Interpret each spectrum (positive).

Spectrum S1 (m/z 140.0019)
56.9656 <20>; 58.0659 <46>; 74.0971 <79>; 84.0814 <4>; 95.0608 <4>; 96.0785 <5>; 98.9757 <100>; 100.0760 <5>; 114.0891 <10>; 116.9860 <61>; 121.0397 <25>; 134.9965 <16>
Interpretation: Reads as inorganic or metal-containing ion. This scan alone may not settle the call. Retention 101 s.

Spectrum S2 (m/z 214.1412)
58.0659 <11> C3H8N+; 83.0608 <1>; 97.0054 <1>; 110.0713 <1>; 123.1171 <2> C9H15+ (H6NNaO3 lost); 136.0506 <3>; 140.1431 <1> C9H18N+ (H3NaO3 lost); 141.0656 <1>; 142.0862 <13>; 168.0766 <16>; 214.1410 <100> precursor
Interpretation: [M+Na]+ of C9H21NO3; best candidate, uncertain: Triisopropanolamine, CC(O)CN(CC(C)O)CC(C)O. Retention 104 s.
Possible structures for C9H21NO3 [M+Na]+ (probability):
Triisopropanolamine, CC(O)CN(CC(C)O)CC(C)O: 62%
not listed: 38%

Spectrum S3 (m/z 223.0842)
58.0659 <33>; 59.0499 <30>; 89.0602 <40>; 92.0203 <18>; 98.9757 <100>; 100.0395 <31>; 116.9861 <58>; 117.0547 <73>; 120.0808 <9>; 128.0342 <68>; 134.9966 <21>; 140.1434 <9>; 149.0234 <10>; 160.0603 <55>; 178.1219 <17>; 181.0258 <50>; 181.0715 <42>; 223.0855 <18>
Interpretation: Composition C9H16KN2O2+; not identified further. Another ion of the same compound would help confirm this. Retention 106 s.

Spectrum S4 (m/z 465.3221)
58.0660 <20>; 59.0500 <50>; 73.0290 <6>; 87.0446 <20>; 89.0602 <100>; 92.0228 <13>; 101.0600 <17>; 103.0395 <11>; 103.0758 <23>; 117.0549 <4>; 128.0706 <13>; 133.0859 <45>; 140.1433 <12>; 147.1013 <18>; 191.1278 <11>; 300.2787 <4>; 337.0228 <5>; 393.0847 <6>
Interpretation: By mass alone: 140.1433 C9H18N+, 133.0859 C6H13O3+, 128.0706 C6H10NO2+, 103.0758 C5H11O2+, 103.0395 C4H7O3+, 101.0600 C5H9O2+, 89.0602 C4H9O2+, 87.0446 C4H7O2+, 73.0290 C3H5O2+. Possible markers: 133.0859 (polyethylene glycol unit), 89.0602 (polyethylene glycol unit). Formula: undetermined. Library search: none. Retention 106 s.

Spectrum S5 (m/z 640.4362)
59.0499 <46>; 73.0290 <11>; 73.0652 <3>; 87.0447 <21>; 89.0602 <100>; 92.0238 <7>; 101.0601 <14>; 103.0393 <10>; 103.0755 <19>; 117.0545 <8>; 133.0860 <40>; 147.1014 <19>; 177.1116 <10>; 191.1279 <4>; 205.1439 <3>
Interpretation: By mass alone: 133.0860 C6H13O3+, 117.0545 C5H9O3+, 103.0755 C5H11O2+, 103.0393 C4H7O3+, 101.0601 C5H9O2+, 89.0602 C4H9O2+, 87.0447 C4H7O2+, 73.0290 C3H5O2+. Possible markers: 133.0860 (polyethylene glycol unit), 89.0602 (polyethylene glycol unit). Formula: undetermined. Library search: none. Retention 106 s.

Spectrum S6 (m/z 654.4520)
59.0499 <29> C3H7O+; 73.0291 <12> C3H5O2+; 73.0655 <5> C4H9O+; 87.0446 <23> C4H7O2+; 87.0813 <4>; 89.0602 <100>; 92.0228 <9>; 101.0601 <11> C5H9O2+; 103.0393 <13> C4H7O3+; 103.0759 <12> C5H11O2+; 117.0549 <4>; 133.0859 <43>; 147.1014 <12> C7H15O3+; 177.1119 <11>; 191.1274 <7>
Interpretation: Ion formula probably C43H60NO4+. This spectrum alone may not be enough to confirm it. Retention 106 s.
Possible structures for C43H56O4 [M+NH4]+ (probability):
CC(C)(C)c1ccc(O)c(Cc2cc(C(C)(C)C)cc(Cc3cc(C(C)(C)C)cc(Cc4cc(C(C)(C)C)ccc4O)c3O)c2O)c1: 15%
CC(C)(C)c1cc(Cc2ccc(O)c(C(C)(C)C)c2)c(O)c(Cc2cc(C(C)(C)C)cc(Cc3ccc(O)c(C(C)(C)C)c3)c2O)c1: 4%
not listed: 81%

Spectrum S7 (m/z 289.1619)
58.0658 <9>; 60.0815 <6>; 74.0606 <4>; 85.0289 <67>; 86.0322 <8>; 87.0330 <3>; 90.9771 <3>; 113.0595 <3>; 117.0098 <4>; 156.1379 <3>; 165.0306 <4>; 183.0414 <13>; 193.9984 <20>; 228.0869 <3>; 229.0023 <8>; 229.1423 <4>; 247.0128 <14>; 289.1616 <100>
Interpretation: Ion formula probably C12H26NaO6+. Another ion of the same compound would help confirm this. Retention 107 s.

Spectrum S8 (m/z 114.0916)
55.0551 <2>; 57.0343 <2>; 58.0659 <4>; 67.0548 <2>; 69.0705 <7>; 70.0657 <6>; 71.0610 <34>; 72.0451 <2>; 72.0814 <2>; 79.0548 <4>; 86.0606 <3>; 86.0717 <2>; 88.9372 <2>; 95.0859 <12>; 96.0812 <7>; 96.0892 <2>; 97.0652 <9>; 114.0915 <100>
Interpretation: Ion C6H12NO+, likely [M+H]+ of C6H11NO; structure open. Retention 114 s.

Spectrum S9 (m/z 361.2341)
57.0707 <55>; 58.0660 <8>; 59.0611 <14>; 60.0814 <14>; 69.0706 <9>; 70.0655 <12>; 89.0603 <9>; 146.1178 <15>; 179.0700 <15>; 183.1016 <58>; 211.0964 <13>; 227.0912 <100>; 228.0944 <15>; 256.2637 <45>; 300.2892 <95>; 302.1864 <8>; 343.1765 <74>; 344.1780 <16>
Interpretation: By mass alone: 146.1178 C7H16NO2+, 89.0603 C4H9O2+, 70.0655 C4H8N+, 69.0706 C5H9+, 60.0814 C3H10N+. Formula: undetermined. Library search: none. Retention 127 s.

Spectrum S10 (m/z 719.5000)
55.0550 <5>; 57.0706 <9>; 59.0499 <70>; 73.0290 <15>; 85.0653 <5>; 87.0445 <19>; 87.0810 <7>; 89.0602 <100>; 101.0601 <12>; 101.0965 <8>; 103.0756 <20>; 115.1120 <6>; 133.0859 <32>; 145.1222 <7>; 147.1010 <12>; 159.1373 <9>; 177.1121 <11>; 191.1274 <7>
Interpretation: By mass alone: 145.1222 C8H17O2+, 133.0859 C6H13O3+, 115.1120 C7H15O+, 103.0756 C5H11O2+, 101.0965 C6H13O+, 101.0601 C5H9O2+, 89.0602 C4H9O2+, 87.0810 C5H11O+, 87.0445 C4H7O2+, 85.0653 C5H9O+, 73.0290 C3H5O2+, 57.0706 C4H9+. Possible markers: 133.0859 (polyethylene glycol unit), 89.0602 (polyethylene glycol unit). Formula: undetermined. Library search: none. Retention 134 s.

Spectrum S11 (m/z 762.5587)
55.0550 <8> C4H7+; 57.0707 <18> C4H9+; 59.0499 <45> C3H7O+; 73.0290 <7> C3H5O2+; 83.0861 <9> C6H11+; 87.0446 <12> C4H7O2+; 87.0809 <11> C5H11O+; 89.0602 <100> C4H9O2+; 101.0964 <31> C6H13O+; 103.0757 <20> C5H11O2+; 131.1067 <11> C7H15O2+; 133.0858 <16> C6H13O3+; 145.1221 <31> C8H17O2+; 147.1013 <10> C7H15O3+; 159.1378 <18> C9H19O2+; 189.1484 <11> C10H21O3+; 203.1639 <17> C11H23O3+; 762.5565 <26> precursor
Interpretation: Ion formula probably C37H80NO14+. Class: Organooxygen compounds. Retention 135 s.

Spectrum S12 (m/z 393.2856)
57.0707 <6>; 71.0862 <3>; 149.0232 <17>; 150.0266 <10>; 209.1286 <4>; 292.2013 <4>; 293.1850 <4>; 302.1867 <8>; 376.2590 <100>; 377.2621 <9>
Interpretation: Ion formula probably C21H37N4O3+. Retention 136 s.

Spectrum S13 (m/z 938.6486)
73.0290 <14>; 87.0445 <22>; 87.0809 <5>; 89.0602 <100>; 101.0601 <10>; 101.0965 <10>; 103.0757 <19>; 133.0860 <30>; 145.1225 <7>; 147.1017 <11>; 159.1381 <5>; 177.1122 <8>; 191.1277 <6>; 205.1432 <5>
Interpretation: By mass alone: 147.1017 C7H15O3+, 145.1225 C8H17O2+, 133.0860 C6H13O3+, 103.0757 C5H11O2+, 101.0965 C6H13O+, 101.0601 C5H9O2+, 89.0602 C4H9O2+, 87.0809 C5H11O+, 87.0445 C4H7O2+, 73.0290 C3H5O2+. Possible markers: 133.0860 (polyethylene glycol unit), 89.0602 (polyethylene glycol unit). Formula: undetermined. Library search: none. Retention 139 s.

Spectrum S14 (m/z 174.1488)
58.0658 <8> C3H8N+; 69.0704 <3>; 88.0221 <46>; 95.0494 <10> C6H7O+ (C3H13NO lost); 98.0968 <100> C6H12N+ (C3H8O2 lost); 105.0450 <4>; 128.0702 <3>; 130.0322 <35>; 132.0805 <3>; 150.9749 <3>; 156.1382 <83> C9H18NO+ (H2O lost); 174.1487 <4> precursor
Interpretation: Composition C9H20NO2+; not identified further. Retention 145 s.
Possible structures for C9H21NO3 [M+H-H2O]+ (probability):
Triisopropanolamine, CC(O)CN(CC(C)O)CC(C)O: 30%
not listed: 70%

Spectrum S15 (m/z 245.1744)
57.0707 <14> C4H9+; 87.0446 <45> C4H7O2+; 115.0391 <100> C5H7O3+; 133.0494 <6> C5H9O4+; 171.1012 <4> C9H15O3+ (C4H10O lost)
Interpretation: Ion C13H25O4+, likely [M+H]+ of C13H24O4; structure open. Class: Fatty Acyls. Retention 167 s.

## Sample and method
Organism: Homo sapiens
Instrument: Q-Exactive MS
Study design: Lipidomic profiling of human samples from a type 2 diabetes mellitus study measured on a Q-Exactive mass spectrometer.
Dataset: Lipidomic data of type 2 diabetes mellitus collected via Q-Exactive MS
Keywords: metabolomics
